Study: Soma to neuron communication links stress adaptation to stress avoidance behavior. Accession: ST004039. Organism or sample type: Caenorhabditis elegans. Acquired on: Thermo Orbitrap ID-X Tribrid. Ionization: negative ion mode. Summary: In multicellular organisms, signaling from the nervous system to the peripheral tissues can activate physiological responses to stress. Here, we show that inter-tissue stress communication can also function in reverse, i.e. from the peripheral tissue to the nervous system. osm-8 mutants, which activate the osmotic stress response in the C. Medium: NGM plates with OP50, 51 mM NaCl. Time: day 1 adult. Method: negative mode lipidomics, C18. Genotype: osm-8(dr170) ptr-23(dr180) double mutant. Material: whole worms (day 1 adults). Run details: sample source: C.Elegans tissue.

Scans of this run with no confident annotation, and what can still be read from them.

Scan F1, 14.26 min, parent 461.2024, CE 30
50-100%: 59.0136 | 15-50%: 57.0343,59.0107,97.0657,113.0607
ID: Assigned ions: 113.0607 C6H9O2-, 97.0657 C6H9O-, 59.0136 C2H3O2-, 57.0343 C3H5O-. Ion formula probably C21H33O11-. Estimated probability 0.72. The spectrum may be mixed.

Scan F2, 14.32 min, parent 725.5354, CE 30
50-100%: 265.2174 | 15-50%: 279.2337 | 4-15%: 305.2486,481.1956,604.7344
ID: Formula: undetermined. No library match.

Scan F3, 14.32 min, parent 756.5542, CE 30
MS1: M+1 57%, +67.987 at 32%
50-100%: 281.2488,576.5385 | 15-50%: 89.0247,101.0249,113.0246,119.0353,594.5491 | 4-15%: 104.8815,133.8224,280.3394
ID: Peaks explained: 281.2488 C18H33O2-, 119.0353 C4H7O4-, 113.0246 C5H5O3-, 101.0249 C4H5O3-, 89.0247 C3H5O3-. Ion formula probably C42H79NO8P-.

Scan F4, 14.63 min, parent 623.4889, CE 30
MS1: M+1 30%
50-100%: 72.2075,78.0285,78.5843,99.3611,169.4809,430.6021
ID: Ion formula probably C37H67O7-. Another ion of the same compound would help confirm this. Much of the strong signal is not assigned to this ion.

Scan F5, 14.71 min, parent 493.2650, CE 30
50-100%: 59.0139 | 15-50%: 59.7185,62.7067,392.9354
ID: Ion formula probably C23H41O11-. Another ion of the same compound would help confirm this. Estimated probability 0.77. The spectrum may be mixed.

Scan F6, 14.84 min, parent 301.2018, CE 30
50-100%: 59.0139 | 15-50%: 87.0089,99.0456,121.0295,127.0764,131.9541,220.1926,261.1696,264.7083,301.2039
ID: Fragment formulas: 121.0295 C7H5O2-, 99.0456 C5H7O2-, 87.0089 C3H3O3-, 59.0139 C2H3O2-. Ion formula probably C16H29O5-. Estimated probability 0.77. The spectrum may be mixed.

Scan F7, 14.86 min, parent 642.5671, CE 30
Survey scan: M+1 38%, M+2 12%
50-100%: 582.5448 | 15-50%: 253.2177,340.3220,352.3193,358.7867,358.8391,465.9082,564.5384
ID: Assigned ions: 340.3220 C21H42NO2-, 253.2177 C16H29O2-. Ion formula C38H76NO6-; adduct and structure open.

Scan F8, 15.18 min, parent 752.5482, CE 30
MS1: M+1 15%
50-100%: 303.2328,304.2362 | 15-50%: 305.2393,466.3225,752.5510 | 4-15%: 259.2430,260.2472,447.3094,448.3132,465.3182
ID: Ion formula probably C43H77NO7P-. The selected precursor is its M+2 isotope peak.
